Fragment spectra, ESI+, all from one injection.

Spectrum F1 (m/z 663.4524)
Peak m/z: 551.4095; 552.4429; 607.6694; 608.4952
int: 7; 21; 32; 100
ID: Ion formula C42H64O4P+; adduct and structure open. A better scan would help confirm this. Much of the strong signal is not assigned to this ion. Retention time: 21.5 min.

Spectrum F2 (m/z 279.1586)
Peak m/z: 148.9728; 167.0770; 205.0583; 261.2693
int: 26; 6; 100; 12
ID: Tentative composition C16H23O4+. A better scan would help confirm this. Much of the strong signal is not assigned to this ion. Retention time: 21.5 min.

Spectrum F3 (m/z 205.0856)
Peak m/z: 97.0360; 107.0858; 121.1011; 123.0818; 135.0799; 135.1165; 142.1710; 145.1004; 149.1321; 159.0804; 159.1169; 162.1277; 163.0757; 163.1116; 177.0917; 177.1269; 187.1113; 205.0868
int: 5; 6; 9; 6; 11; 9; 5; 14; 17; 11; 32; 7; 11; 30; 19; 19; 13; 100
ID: Tentative composition C12H13O3+. A better scan would help confirm this. Retention time: 21.5 min.

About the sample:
Organism or sample type: Homo sapiens
Mass spectrometer: LTQ Orbitrap Velos
Study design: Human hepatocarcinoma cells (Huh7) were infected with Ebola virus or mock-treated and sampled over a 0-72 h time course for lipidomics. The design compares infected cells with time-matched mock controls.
Sample: method: lipidomics LC-MS/MS positive mode, LTQ Orbitrap Velos; extract: chloroform/methanol lipid phase (MPLEx); treatment: Ebola virus infection; time: 0 h; material: hepatocarcinoma cell line cells
Study: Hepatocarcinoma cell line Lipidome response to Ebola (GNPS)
